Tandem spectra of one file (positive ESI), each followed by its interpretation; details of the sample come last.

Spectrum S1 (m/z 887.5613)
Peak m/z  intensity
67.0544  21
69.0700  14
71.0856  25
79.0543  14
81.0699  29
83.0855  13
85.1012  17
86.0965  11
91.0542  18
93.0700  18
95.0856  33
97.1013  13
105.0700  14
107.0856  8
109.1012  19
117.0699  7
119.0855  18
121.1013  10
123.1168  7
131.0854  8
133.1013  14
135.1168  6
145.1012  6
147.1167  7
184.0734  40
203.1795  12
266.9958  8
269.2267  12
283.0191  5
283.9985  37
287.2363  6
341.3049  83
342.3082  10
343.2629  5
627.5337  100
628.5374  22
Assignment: Fragments with one fitting formula: 147.1167 C11H15+, 145.1012 C11H13+, 135.1168 C10H15+, 133.1013 C10H13+, 131.0854 C10H11+, 123.1168 C9H15+, 121.1013 C9H13+, 119.0855 C9H11+, 117.0699 C9H9+, 109.1012 C8H13+, 107.0856 C8H11+, 105.0700 C8H9+, 97.1013 C7H13+, 95.0856 C7H11+, 93.0700 C7H9+, 91.0542 C7H7+, 86.0965 C5H12N+, 85.1012 C6H13+, 83.0855 C6H11+, 81.0699 C6H9+, 79.0543 C6H7+, 71.0856 C5H11+, 69.0700 C5H9+, 67.0544 C5H7+. No formula scored well. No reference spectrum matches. It comes off at 559 s.

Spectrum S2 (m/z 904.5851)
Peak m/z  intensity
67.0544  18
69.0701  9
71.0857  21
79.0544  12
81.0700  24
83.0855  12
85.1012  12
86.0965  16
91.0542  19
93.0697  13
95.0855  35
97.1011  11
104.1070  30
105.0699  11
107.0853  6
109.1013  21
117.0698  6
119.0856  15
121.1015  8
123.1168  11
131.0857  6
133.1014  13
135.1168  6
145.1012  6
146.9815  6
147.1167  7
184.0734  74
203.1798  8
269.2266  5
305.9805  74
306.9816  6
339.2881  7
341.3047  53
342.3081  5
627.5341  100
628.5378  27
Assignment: Fragments with one fitting formula: 147.1167 C11H15+, 145.1012 C11H13+, 135.1168 C10H15+, 133.1014 C10H13+, 131.0857 C10H11+, 123.1168 C9H15+, 121.1015 C9H13+, 119.0856 C9H11+, 117.0698 C9H9+, 109.1013 C8H13+, 107.0853 C8H11+, 105.0699 C8H9+, 104.1070 C5H14NO+, 97.1011 C7H13+, 95.0855 C7H11+, 93.0697 C7H9+, 91.0542 C7H7+, 86.0965 C5H12N+, 85.1012 C6H13+, 83.0855 C6H11+, 81.0700 C6H9+, 79.0544 C6H7+, 71.0857 C5H11+, 69.0701 C5H9+, 67.0544 C5H7+. No formula scored well. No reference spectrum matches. It comes off at 565 s.

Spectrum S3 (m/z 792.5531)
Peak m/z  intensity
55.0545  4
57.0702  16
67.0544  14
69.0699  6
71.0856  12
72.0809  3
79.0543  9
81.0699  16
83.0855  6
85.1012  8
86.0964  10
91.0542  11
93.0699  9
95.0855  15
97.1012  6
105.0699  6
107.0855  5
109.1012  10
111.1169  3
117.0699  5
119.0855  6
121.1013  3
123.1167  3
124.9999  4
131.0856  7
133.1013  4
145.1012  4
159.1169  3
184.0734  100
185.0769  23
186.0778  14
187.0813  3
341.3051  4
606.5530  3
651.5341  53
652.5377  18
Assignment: Best ion formula, uncertain: C45H79NO8P+. Class: Glycerophospholipids. It comes off at 572 s.
Annotated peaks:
  651.5341: C43H71O4+
  184.0734: C5H15NO4P+
  145.1012: C11H13+
  131.0856: C10H11+
  124.9999: C2H6O4P+
  119.0855: C9H11+
  117.0699: C9H9+
  109.1012: C8H13+
  107.0855: C8H11+
  105.0699: C8H9+
  97.1012: C7H13+
  95.0855: C7H11+
  93.0699: C7H9+
  91.0542: C7H7+
  86.0964: C5H12N+
  85.1012: C6H13+
  83.0855: C6H11+
  81.0699: C6H9+
  79.0543: C6H7+
  71.0856: C5H11+
  69.0699: C5H9+
  67.0544: C5H7+
  57.0702: C4H9+

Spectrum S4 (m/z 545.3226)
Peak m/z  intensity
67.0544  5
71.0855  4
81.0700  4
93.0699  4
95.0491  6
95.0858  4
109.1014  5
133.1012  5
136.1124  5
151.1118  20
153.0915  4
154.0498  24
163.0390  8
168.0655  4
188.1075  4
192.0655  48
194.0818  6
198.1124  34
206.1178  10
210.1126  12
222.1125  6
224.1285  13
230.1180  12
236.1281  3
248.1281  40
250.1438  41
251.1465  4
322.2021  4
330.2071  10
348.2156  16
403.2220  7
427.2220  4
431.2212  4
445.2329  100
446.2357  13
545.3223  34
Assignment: Tentative formulas, best first: C30H45N2O7+ 0.65. Assuming C30H45N2O7+: fragment formulas: 445.2329 C24H33N2O6+, 427.2220 C24H31N2O5+, 403.2220 C22H31N2O5+, 330.2071 C20H28NO3+, 322.2021 C18H28NO4+, 250.1438 C14H20NO3+, 248.1281 C14H18NO3+, 230.1180 C14H16NO2+, 224.1285 C12H18NO3+, 222.1125 C12H16NO3+, 210.1126 C11H16NO3+, 206.1178 C12H16NO2+, 198.1124 C10H16NO3+, 194.0818 C10H12NO3+, 192.0655 C10H10NO3+, 163.0390 C9H7O3+, 154.0498 C7H8NO3+, 151.1118 C10H15O+, 136.1124 C9H14N+, 133.1012 C10H13+, 109.1014 C8H13+, 95.0491 C6H7O+, 93.0699 C7H9+, 81.0700 C6H9+, 67.0544 C5H7+. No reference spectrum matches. It comes off at 573 s.

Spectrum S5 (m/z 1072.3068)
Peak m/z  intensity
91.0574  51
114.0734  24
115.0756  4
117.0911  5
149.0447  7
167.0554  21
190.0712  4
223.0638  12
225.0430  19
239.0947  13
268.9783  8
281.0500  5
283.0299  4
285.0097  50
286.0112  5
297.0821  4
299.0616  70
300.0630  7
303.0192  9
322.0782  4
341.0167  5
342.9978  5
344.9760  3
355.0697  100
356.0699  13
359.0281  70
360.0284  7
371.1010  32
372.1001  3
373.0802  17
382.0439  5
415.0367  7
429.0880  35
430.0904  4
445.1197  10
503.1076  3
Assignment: Likely siloxane background ion. It comes off at 614 s.

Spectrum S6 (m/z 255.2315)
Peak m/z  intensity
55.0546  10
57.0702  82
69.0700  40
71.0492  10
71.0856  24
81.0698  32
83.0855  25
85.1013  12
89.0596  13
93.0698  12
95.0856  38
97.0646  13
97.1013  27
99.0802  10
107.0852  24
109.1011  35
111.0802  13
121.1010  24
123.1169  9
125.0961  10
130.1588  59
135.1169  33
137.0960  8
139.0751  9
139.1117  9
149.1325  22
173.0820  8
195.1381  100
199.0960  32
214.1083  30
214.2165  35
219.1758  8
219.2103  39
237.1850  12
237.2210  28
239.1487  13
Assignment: The ion is C16H31O2+. It comes off at 652 s.
Annotated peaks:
  237.2210: C16H29O+ (loss of H2O)
  219.2103: C16H27+ (loss of 2 H2O)
  139.1117: C9H15O+
  137.0960: C9H13O+
  135.1169: C10H15+
  125.0961: C8H13O+
  123.1169: C9H15+
  121.1010: C9H13+
  111.0802: C7H11O+
  109.1011: C8H13+
  107.0852: C8H11+
  99.0802: C6H11O+
  97.1013: C7H13+
  97.0646: C6H9O+
  95.0856: C7H11+
  93.0698: C7H9+
  85.1013: C6H13+
  83.0855: C6H11+
  81.0698: C6H9+
  71.0856: C5H11+
  71.0492: C4H7O+
  69.0700: C5H9+
  57.0702: C4H9+
  55.0546: C4H7+

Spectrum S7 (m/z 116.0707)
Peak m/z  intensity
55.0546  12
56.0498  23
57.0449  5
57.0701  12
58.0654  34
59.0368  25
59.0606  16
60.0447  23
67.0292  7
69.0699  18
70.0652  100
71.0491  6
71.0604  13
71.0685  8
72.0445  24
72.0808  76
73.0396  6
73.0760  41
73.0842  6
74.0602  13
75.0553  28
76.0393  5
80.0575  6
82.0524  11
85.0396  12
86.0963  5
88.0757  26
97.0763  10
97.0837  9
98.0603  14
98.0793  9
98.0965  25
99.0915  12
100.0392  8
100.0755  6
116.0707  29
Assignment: Tentatively Proline, O=C(O)C1CCCN1 (C5H9NO2, [M+H]+). It comes off at 655 s.
Candidates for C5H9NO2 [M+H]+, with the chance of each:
  Proline, O=C(O)C1CCCN1 (0.69)
  2-(prop-1-enylamino)acetic acid, CC=CNCC(=O)O (0.05)
  not listed (0.26)
Annotated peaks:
  116.0707: precursor
  100.0392: C4H6NO2+ (loss of CH4)
  98.0603: C5H8NO+ (loss of H2O)
  88.0757: C4H10NO+ (loss of CO)
  76.0393: C2H6NO2+ (loss of C3H4)
  74.0602: C3H8NO+ (loss of C2H2O)
  72.0808: C4H10N+ (loss of CO2)
  72.0445: C3H6NO+ (loss of C2H4O)
  71.0491: C4H7O+ (loss of CH3NO)
  70.0652: C4H8N+ (loss of CH2O2)
  60.0447: C2H6NO+ (loss of C3H4O)
  58.0654: C3H8N+ (loss of C2H2O2)
  57.0701: C4H9+ (loss of CHNO2)
  56.0498: C3H6N+ (loss of C2H4O2)
  55.0546: C4H7+ (loss of CH3NO2)

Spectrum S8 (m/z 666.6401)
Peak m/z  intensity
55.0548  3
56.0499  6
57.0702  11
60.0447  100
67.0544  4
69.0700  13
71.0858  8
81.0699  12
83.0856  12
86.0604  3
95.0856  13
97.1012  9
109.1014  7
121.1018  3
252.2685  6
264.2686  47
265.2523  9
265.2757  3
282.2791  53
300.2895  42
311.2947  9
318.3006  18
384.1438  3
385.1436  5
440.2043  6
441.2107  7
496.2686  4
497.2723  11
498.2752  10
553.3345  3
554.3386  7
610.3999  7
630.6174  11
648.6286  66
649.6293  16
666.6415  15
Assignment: Tentatively the lipid Cer 42:1;O3 (C42H83NO4, [M+H]+). It comes off at 676 s.
Annotated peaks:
  666.6415: precursor
  648.6286: C42H82NO3+ (loss of H2O)
  630.6174: C42H80NO2+ (loss of 2 H2O)
  318.3006: C18H40NO3+
  311.2947: C20H39O2+
  300.2895: C18H38NO2+
  282.2791: C18H36NO+
  265.2523: C18H33O+
  264.2686: C18H34N+
  252.2685: C17H34N+
  109.1014: C8H13+
  97.1012: C7H13+
  95.0856: C7H11+
  83.0856: C6H11+
  81.0699: C6H9+
  71.0858: C5H11+
  69.0700: C5H9+
  60.0447: C2H6NO+
  57.0702: C4H9+
  56.0499: C3H6N+

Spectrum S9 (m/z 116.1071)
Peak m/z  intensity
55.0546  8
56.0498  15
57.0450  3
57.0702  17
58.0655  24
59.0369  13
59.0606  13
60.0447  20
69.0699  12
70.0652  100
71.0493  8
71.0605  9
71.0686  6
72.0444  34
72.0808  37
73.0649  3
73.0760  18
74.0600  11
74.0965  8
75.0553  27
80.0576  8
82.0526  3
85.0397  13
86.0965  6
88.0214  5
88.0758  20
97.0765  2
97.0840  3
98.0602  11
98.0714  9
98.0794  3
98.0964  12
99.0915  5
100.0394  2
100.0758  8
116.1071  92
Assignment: Precursor loses H2O to 98.0964, C2H4 to 88.0758, C2H6O to 70.0652, C4H8 to 60.0447. Tentative formulas, best first: C6H14NO+ 0.79. Assuming C6H14NO+: fragments: 100.0758 C5H10NO+, 98.0964 C6H12N+, 88.0758 C4H10NO+, 86.0965 C5H12N+, 74.0965 C4H12N+, 74.0600 C3H8NO+, 72.0808 C4H10N+, 72.0444 C3H6NO+, 71.0493 C4H7O+, 70.0652 C4H8N+, 69.0699 C5H9+, 60.0447 C2H6NO+, 58.0655 C3H8N+, 57.0702 C4H9+, 56.0498 C3H6N+, 55.0546 C4H7+. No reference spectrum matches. It comes off at 698 s.

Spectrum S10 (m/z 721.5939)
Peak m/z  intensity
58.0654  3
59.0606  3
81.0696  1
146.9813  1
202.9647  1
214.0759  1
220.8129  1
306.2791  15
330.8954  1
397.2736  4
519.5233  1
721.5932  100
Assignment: Best ion formula, uncertain: C42H82NaO7+. This ion alone may not settle the call. It comes off at 700 s.

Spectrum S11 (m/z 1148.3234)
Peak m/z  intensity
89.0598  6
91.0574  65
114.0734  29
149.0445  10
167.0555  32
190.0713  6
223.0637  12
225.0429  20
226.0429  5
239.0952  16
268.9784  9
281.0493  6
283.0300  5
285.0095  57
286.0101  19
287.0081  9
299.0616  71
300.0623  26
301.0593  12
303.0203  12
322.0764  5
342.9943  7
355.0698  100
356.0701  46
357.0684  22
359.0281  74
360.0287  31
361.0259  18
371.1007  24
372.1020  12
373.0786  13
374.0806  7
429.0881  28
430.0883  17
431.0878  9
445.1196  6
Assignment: Likely siloxane background ion. It comes off at 713 s.

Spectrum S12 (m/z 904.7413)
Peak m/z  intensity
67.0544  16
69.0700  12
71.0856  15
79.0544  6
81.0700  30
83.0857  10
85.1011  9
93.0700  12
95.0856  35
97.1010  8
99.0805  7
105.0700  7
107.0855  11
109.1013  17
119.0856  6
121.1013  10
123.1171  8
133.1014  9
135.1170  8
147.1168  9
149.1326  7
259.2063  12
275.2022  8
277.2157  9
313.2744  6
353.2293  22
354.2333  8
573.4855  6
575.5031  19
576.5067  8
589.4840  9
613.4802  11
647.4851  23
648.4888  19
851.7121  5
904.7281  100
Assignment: Fragments with one fitting formula: 149.1326 C11H17+, 147.1168 C11H15+, 135.1170 C10H15+, 133.1014 C10H13+, 123.1171 C9H15+, 121.1013 C9H13+, 119.0856 C9H11+, 109.1013 C8H13+, 107.0855 C8H11+, 105.0700 C8H9+, 99.0805 C6H11O+, 97.1010 C7H13+, 95.0856 C7H11+, 93.0700 C7H9+, 85.1011 C6H13+, 83.0857 C6H11+, 81.0700 C6H9+, 79.0544 C6H7+, 71.0856 C5H11+, 69.0700 C5H9+, 67.0544 C5H7+. No formula scored well. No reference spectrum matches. It comes off at 716 s.

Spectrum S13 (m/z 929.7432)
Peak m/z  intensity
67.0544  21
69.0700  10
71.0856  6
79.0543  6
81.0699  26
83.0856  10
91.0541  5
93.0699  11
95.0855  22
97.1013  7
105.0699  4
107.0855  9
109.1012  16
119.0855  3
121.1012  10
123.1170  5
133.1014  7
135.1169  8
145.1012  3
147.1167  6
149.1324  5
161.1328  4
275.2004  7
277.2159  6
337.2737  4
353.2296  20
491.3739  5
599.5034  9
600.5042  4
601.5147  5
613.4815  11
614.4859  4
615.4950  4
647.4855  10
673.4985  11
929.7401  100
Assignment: Fragments with one fitting formula: 161.1328 C12H17+, 149.1324 C11H17+, 147.1167 C11H15+, 145.1012 C11H13+, 135.1169 C10H15+, 133.1014 C10H13+, 123.1170 C9H15+, 121.1012 C9H13+, 119.0855 C9H11+, 109.1012 C8H13+, 107.0855 C8H11+, 105.0699 C8H9+, 97.1013 C7H13+, 95.0855 C7H11+, 93.0699 C7H9+, 91.0541 C7H7+, 83.0856 C6H11+, 81.0699 C6H9+, 79.0543 C6H7+, 71.0856 C5H11+, 69.0700 C5H9+, 67.0544 C5H7+. No formula scored well. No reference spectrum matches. It comes off at 718 s.

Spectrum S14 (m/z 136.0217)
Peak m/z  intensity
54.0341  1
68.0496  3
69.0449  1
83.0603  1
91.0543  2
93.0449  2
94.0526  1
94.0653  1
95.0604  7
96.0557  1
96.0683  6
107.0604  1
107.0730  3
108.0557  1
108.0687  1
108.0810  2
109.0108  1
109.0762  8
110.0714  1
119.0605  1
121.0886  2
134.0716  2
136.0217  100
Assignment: Best ion formula, uncertain: C7H6NS+. This spectrum alone may not be enough to confirm it. It comes off at 720 s.

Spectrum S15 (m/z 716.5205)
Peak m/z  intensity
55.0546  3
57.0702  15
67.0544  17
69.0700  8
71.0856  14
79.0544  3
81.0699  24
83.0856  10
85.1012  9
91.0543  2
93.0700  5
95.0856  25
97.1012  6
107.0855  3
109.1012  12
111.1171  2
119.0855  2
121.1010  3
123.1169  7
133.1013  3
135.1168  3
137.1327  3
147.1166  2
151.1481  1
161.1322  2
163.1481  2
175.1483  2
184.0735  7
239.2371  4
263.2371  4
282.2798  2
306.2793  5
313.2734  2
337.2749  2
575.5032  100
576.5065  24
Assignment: Best ion formula, uncertain: C39H75NO8P+. Class: Glycerophospholipids. It comes off at 724 s.
Annotated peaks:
  575.5032: C37H67O4+
  306.2793: C20H36NO+
  239.2371: C16H31O+
  184.0735: C5H15NO4P+
  123.1169: C9H15+
  109.1012: C8H13+
  97.1012: C7H13+
  95.0856: C7H11+
  93.0700: C7H9+
  85.1012: C6H13+
  83.0856: C6H11+
  81.0699: C6H9+
  71.0856: C5H11+
  69.0700: C5H9+
  67.0544: C5H7+
  57.0702: C4H9+

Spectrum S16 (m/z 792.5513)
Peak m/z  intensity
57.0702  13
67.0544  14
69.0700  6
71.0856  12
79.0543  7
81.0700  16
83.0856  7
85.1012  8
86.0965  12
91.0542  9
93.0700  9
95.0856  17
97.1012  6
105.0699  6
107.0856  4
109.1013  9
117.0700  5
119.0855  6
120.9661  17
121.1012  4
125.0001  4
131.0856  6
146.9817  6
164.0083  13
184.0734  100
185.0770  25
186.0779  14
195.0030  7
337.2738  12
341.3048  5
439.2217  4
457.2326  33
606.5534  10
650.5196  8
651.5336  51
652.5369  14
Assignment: Best ion formula, uncertain: C45H79NO8P+. Class: Glycerophospholipids. It comes off at 724 s.
Annotated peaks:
  341.3048: C21H41O3+
  337.2738: C21H37O3+
  184.0734: C5H15NO4P+
  131.0856: C10H11+
  125.0001: C2H6O4P+
  121.1012: C9H13+
  119.0855: C9H11+
  117.0700: C9H9+
  109.1013: C8H13+
  107.0856: C8H11+
  105.0699: C8H9+
  97.1012: C7H13+
  95.0856: C7H11+
  93.0700: C7H9+
  91.0542: C7H7+
  86.0965: C5H12N+
  85.1012: C6H13+
  83.0856: C6H11+
  81.0700: C6H9+
  79.0543: C6H7+
  71.0856: C5H11+
  69.0700: C5H9+
  67.0544: C5H7+
  57.0702: C4H9+

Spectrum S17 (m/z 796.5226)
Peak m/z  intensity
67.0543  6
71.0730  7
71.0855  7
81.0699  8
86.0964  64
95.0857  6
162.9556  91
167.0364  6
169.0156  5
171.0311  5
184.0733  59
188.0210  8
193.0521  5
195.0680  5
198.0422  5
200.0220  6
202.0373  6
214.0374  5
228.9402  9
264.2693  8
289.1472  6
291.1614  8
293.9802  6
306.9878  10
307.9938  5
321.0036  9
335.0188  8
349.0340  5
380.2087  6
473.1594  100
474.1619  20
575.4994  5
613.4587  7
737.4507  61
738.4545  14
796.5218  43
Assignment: Precursor loses C3H9N to 737.4507. Fragments with one fitting formula: 95.0857 C7H11+, 86.0964 C5H12N+, 81.0699 C6H9+, 71.0855 C5H11+, 67.0543 C5H7+. No formula scored well. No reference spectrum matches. It comes off at 727 s.

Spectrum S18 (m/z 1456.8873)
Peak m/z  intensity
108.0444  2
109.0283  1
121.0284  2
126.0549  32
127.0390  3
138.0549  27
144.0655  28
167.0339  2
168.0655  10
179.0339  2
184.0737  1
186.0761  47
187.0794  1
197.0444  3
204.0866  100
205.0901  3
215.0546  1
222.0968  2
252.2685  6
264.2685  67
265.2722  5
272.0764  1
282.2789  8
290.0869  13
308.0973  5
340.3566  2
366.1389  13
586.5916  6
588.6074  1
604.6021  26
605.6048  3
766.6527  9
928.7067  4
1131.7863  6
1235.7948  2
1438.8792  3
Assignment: [M+H]+ of C71H129N3O27; a weak lead is CCCCCCCCCCCCCC=CC(O)C(COC1OC(CO)C(OC2OC(CO)C(OC3OC(CO)C(O)C(O)C3NC(C)=O)C(OC3(C(=O)O)CC(O)C(NC(=O)CO)C(C(O)C(O)CO)O3)C2O)C(O)C1O)NC(=O)CCCCCCCCCCCCCCCCCCCCC or something close to it. Class: Sphingolipids. It comes off at 727 s.
Candidates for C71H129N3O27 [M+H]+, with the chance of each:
  CCCCCCCCCCCCCC=CC(O)C(COC1OC(CO)C(OC2OC(CO)C(OC3OC(CO)C(O)C(O)C3NC(C)=O)C(OC3(C(=O)O)CC(O)C(NC(=O)CO)C(C(O)C(O)CO)O3)C2O)C(O)C1O)NC(=O)CCCCCCCCCCCCCCCCCCCCC (0.28)
  not listed (0.72)
Annotated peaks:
  1131.7863: C60H111N2O17+
  366.1389: C14H24NO10+
  308.0973: C11H18NO9+
  290.0869: C11H16NO8+
  282.2789: C18H36NO+
  264.2685: C18H34N+
  252.2685: C17H34N+
  204.0866: C8H14NO5+
  186.0761: C8H12NO4+
  168.0655: C8H10NO3+
  144.0655: C6H10NO3+
  138.0549: C7H8NO2+
  126.0549: C6H8NO2+

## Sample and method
Mass spectrometer: Q Exactive
Preparation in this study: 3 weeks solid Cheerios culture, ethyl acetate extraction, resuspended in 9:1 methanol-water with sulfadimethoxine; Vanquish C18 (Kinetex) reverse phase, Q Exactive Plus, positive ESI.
Material: altertoxin II
Run type: standard
Extract: ethyl acetate
Method: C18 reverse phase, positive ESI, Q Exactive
Data set: Chemical and Genetic Fungal Diversity
